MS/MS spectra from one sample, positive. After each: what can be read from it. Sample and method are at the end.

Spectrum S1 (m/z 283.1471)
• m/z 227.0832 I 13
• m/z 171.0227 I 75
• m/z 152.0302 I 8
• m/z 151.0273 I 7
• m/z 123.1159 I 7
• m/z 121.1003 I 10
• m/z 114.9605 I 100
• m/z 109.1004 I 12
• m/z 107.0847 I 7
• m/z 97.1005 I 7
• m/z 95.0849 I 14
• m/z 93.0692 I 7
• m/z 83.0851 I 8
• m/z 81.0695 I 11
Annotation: C12H28O3PS+; most likely C12H27O3PS as [M+H]+. No structure assigned. Retention time: 627 s.
Annotated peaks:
- 171.0227 = C4H12O3PS+ (loss of C8H16)
- 123.1159 = C9H15+ (loss of C3H13O3PS)
- 121.1003 = C9H13+ (loss of C3H15O3PS)
- 114.9605 = H4O3PS+ (loss of C12H24)
- 109.1004 = C8H13+ (loss of C4H15O3PS)
- 107.0847 = C8H11+ (loss of C4H17O3PS)
- 97.1005 = C7H13+ (loss of C5H15O3PS)
- 95.0849 = C7H11+ (loss of C5H17O3PS)
- 93.0692 = C7H9+ (loss of C5H19O3PS)
- 83.0851 = C6H11+
- 81.0695 = C6H9+

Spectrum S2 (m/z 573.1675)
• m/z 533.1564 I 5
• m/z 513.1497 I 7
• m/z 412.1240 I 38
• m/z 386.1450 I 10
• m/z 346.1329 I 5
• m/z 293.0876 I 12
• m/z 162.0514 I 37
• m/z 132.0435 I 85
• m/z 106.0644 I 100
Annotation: Tentatively O=C(Nc1ccc(Cc2ccc(NC(=O)Nc3ccccc3C(F)(F)F)cc2)cc1)Nc1ccccc1C(F)(F)F (C29H22F6N4O2, [M+H]+). Likely class: Benzene and substituted derivatives. Retention time: 628 s.
Annotated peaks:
- 412.1240 = C22H17F3N3O2+ (loss of C7H6F3N)
- 293.0876 = C15H12F3N2O+
- 162.0514 = C7H7F3N+
- 132.0435 = C8H6NO+
- 106.0644 = C7H8N+
Ranked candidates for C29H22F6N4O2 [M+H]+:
- 56% O=C(Nc1ccc(Cc2ccc(NC(=O)Nc3ccccc3C(F)(F)F)cc2)cc1)Nc1ccccc1C(F)(F)F
- 11% O=C(Nc1ccc(Cc2ccc(NC(=O)Nc3cccc(C(F)(F)F)c3)cc2)cc1)Nc1cccc(C(F)(F)F)c1
- 33% not listed

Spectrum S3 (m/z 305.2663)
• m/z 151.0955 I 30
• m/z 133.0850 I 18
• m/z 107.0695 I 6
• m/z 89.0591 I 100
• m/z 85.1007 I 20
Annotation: [M+H]+ of C17H36O4; probably 2-[2-(2-undecoxyethoxy)ethoxy]ethanol, CCCCCCCCCCCOCCOCCOCCO or a near isomer. Likely class: Organooxygen compounds. Retention time: 629 s.
Annotated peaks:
- 151.0955 = C6H15O4+ (loss of C11H22)
- 107.0695 = C4H11O3+ (loss of C13H26O)
- 85.1007 = C6H13+
Ranked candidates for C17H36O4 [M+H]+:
- 71% 2-[2-(2-undecoxyethoxy)ethoxy]ethanol, CCCCCCCCCCCOCCOCCOCCO
- 3% 2-[2-[2-(8-methyldecoxy)ethoxy]ethoxy]ethanol, CCC(C)CCCCCCCOCCOCCOCCO
- 26% not listed

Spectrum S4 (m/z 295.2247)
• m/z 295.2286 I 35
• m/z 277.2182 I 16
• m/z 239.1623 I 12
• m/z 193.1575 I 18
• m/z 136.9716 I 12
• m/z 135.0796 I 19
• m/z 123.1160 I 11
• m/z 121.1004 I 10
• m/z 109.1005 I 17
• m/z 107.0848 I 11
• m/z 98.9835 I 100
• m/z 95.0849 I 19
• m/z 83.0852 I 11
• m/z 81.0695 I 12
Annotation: Composition C18H31O3+; not identified further. Retention time: 634 s.
Annotated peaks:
- 239.1623 = C14H23O3+ (loss of C4H8)
- 193.1575 = C13H21O+ (loss of C5H10O2)
- 135.0796 = C9H11O+ (loss of C9H20O2)
- 123.1160 = C9H15+ (loss of C9H16O3)
- 121.1004 = C9H13+ (loss of C9H18O3)
- 109.1005 = C8H13+ (loss of C10H18O3)
- 107.0848 = C8H11+ (loss of C10H20O3)
- 95.0849 = C7H11+
- 83.0852 = C6H11+
- 81.0695 = C6H9+

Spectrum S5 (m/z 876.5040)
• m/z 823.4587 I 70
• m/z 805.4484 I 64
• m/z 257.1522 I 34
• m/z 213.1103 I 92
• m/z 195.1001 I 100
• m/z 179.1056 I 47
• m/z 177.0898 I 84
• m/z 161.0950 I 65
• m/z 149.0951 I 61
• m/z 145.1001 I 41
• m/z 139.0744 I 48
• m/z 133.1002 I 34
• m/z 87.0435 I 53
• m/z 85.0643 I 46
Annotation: Tentatively CC1=CC(C)CC2(C)CCC(O2)C23CCC(C)(CC(O2)C2OC(C)(CC2=O)C2OC4(CCCC(O4)C(C)C(=O)OC4CC(C5(O)OCCC(C)C5O)OC4C=C1)CCC2O)O3 or a related isomer (C47H70O14, [M+NH4]+). Retention time: 637 s.
Annotated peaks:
- 823.4587 = C47H67O12+ (loss of 2 H2O + NH3)
- 805.4484 = C47H65O11+ (loss of H9NO3)
- 257.1522 = C17H21O2+
- 213.1103 = C11H17O4+
- 195.1001 = C11H15O3+
- 179.1056 = C11H15O2+
- 177.0898 = C11H13O2+
- 161.0950 = C11H13O+
- 149.0951 = C10H13O+
- 145.1001 = C11H13+
- 139.0744 = C8H11O2+
- 133.1002 = C10H13+
- 87.0435 = C4H7O2+
- 85.0643 = C5H9O+

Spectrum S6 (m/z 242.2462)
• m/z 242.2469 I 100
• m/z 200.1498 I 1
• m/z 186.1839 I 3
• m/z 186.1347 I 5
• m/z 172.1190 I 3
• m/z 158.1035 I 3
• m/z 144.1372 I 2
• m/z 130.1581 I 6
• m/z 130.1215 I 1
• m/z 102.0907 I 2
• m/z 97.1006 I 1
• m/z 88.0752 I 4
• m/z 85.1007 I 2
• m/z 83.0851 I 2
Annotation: C15H32NO+; most likely C15H31NO as [M+H]+. No structure assigned. Retention time: 641 s.
Annotated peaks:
- 242.2469 = precursor
- 186.1839 = C11H24NO+ (loss of C4H8)
- 144.1372 = C8H18NO+ (loss of C7H14)
- 130.1581 = C8H20N+ (loss of C7H12O)
- 130.1215 = C7H16NO+ (loss of C8H16)
- 102.0907 = C5H12NO+ (loss of C10H20)
- 97.1006 = C7H13+ (loss of C8H19NO)
- 88.0752 = C4H10NO+ (loss of C11H22)
- 85.1007 = C6H13+ (loss of C9H19NO)
- 83.0851 = C6H11+ (loss of C9H21NO)

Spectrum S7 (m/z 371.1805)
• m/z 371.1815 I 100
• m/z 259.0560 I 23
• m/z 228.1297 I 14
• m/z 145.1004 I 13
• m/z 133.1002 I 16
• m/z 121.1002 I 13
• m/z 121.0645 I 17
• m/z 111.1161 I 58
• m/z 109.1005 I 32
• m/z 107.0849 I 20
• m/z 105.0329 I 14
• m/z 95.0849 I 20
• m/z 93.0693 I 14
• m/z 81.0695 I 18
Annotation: Ion formula probably C20H28NaO5+. Retention time: 641 s.
Annotated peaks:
- 371.1815 = precursor
- 259.0560 = C12H12NaO5+ (loss of C8H16)
- 145.1004 = C11H13+
- 133.1002 = C10H13+
- 121.1002 = C9H13+
- 121.0645 = C8H9O+
- 111.1161 = C8H15+
- 109.1005 = C8H13+
- 107.0849 = C8H11+
- 105.0329 = C7H5O+
- 95.0849 = C7H11+
- 93.0693 = C7H9+
- 81.0695 = C6H9+

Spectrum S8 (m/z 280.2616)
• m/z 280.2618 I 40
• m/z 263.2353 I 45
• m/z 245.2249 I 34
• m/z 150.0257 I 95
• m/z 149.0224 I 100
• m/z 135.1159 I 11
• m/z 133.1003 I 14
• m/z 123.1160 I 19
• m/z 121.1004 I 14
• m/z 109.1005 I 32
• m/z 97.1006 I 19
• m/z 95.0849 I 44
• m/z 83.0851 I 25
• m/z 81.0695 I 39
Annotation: Composition C18H34NO+; not identified further. Likely class: Fatty Acyls. Retention time: 646 s.
Annotated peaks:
- 280.2618 = precursor
- 263.2353 = C18H31O+ (loss of NH3)
- 245.2249 = C18H29+ (loss of H2O + NH3)
- 135.1159 = C10H15+ (loss of C8H19NO)
- 133.1003 = C10H13+ (loss of C8H21NO)
- 123.1160 = C9H15+ (loss of C9H19NO)
- 121.1004 = C9H13+ (loss of C9H21NO)
- 109.1005 = C8H13+ (loss of C10H21NO)
- 97.1006 = C7H13+ (loss of C11H21NO)
- 95.0849 = C7H11+ (loss of C11H23NO)
- 83.0851 = C6H11+ (loss of C12H23NO)
- 81.0695 = C6H9+ (loss of C12H25NO)

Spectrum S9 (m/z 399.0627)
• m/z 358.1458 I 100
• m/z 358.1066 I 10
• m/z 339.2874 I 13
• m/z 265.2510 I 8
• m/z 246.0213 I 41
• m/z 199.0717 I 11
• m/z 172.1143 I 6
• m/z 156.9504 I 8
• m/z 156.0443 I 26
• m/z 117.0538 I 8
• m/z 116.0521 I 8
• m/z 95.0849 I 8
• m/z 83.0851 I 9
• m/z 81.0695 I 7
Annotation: Small ions: 117.0538 C5H9O3+, 95.0849 C7H11+, 83.0851 C6H11+, 81.0695 C6H9+. No formula scored well. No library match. Retention time: 647 s.

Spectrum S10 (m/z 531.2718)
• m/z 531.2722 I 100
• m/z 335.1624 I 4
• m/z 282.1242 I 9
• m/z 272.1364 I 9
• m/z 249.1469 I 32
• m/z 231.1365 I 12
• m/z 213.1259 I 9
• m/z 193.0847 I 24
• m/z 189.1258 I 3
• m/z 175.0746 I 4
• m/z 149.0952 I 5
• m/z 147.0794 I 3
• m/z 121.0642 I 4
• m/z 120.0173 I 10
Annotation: Small ions: 149.0952 C10H13O+, 121.0642 C8H9O+. Formula candidates: C28H44NaO6S+, score 0.23. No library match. Retention time: 652 s.

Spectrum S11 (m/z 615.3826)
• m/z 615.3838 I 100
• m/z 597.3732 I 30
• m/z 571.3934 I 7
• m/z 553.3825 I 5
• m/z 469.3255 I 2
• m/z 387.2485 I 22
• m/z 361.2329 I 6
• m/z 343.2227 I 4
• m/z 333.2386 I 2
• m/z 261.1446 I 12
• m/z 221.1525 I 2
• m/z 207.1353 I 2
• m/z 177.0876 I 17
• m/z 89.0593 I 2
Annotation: C34H56NaO8+; most likely C34H56O8 as [M+Na]+. No structure assigned. Retention time: 653 s.
Annotated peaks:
- 615.3838 = precursor
- 597.3732 = C34H54NaO7+ (loss of H2O)
- 571.3934 = C33H56NaO6+ (loss of CO2)
- 553.3825 = C33H54NaO5+ (loss of CH2O3)
- 469.3255 = C28H46NaO4+ (loss of C6H10O4)
- 387.2485 = C22H36NaO4+
- 361.2329 = C20H34NaO4+
- 343.2227 = C20H32NaO3+
- 333.2386 = C19H34NaO3+
- 261.1446 = C14H22NaO3+
- 221.1525 = C14H21O2+
- 177.0876 = C9H14NaO2+

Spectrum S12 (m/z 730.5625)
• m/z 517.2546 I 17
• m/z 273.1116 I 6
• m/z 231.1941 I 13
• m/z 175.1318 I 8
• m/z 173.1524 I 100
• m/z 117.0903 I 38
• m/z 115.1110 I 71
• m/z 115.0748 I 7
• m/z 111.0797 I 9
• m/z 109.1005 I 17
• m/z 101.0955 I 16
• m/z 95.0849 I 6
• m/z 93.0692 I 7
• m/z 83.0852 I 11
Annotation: Ion formula probably C37H80NO12+. Retention time: 659 s.
Annotated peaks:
- 231.1941 = C13H27O3+
- 175.1318 = C9H19O3+
- 173.1524 = C10H21O2+
- 117.0903 = C6H13O2+
- 115.1110 = C7H15O+
- 115.0748 = C6H11O2+
- 111.0797 = C7H11O+
- 109.1005 = C8H13+
- 101.0955 = C6H13O+
- 95.0849 = C7H11+
- 93.0692 = C7H9+
- 83.0852 = C6H11+

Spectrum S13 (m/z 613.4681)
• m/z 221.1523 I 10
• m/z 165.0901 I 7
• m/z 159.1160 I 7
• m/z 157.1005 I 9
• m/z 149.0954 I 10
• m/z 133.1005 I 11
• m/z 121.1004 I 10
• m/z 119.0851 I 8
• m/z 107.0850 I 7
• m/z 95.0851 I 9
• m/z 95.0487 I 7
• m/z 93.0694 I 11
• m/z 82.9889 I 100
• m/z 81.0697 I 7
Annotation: Small ions: 165.0901 C10H13O2+, 159.1160 C12H15+, 157.1005 C12H13+, 149.0954 C10H13O+, 133.1005 C10H13+, 121.1004 C9H13+, 119.0851 C9H11+, 107.0850 C8H11+, 95.0851 C7H11+, 95.0487 C6H7O+, 93.0694 C7H9+, 81.0697 C6H9+. No formula scored well. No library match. Retention time: 666 s.

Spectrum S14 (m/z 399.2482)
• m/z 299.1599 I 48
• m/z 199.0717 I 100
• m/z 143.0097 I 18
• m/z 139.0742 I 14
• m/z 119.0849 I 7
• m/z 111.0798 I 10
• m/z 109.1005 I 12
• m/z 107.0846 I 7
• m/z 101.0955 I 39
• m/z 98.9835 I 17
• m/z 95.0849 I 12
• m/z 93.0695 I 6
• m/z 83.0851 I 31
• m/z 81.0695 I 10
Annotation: Likely Tri(butoxyethyl)phosphate, CCCCOCCOP(=O)(OCCOCCCC)OCCOCCCC (C18H39O7P, [M+H]+). Likely class: Organic phosphoric acids and derivatives. Retention time: 666 s.
Annotated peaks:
- 299.1599 = C12H28O6P+ from *OP(=O)(OCCOCCCC)OCCOCCCC
- 199.0717 = C6H16O5P+
- 143.0097 = C2H8O5P+
- 139.0742 = C8H11O2+
- 119.0849 = C9H11+
- 111.0798 = C7H11O+
- 109.1005 = C8H13+
- 107.0846 = C8H11+
- 101.0955 = C6H13O+ from *CCOCCCC
- 98.9835 = H4O4P+
- 95.0849 = C7H11+
- 93.0695 = C7H9+
- 83.0851 = C6H11+
- 81.0695 = C6H9+
Ranked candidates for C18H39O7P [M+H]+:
- 71% Tri(butoxyethyl)phosphate, CCCCOCCOP(=O)(OCCOCCCC)OCCOCCCC
- 29% not listed

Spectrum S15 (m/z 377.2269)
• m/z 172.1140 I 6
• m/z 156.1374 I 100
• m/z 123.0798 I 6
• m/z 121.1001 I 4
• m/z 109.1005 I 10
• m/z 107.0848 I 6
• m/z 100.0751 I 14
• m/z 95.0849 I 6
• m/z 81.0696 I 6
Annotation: Small ions: 156.1374 C9H18NO+, 123.0798 C8H11O+, 109.1005 C8H13+, 107.0848 C8H11+, 100.0751 C5H10NO+, 95.0849 C7H11+, 81.0696 C6H9+. No formula scored well. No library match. Retention time: 669 s.

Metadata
Source given for the study: environmental samples
Acquired on: Q Exactive
Preparation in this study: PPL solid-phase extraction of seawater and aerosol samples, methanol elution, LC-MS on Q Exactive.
Sample: extract: PPL solid-phase extraction, methanol elution; time: bloom 1
Study: IIN - MART2018 Sea Spray Aerosol
Tags: Aerosol, DOM, Sea Spray Aerosol, Non-targted metabolomics
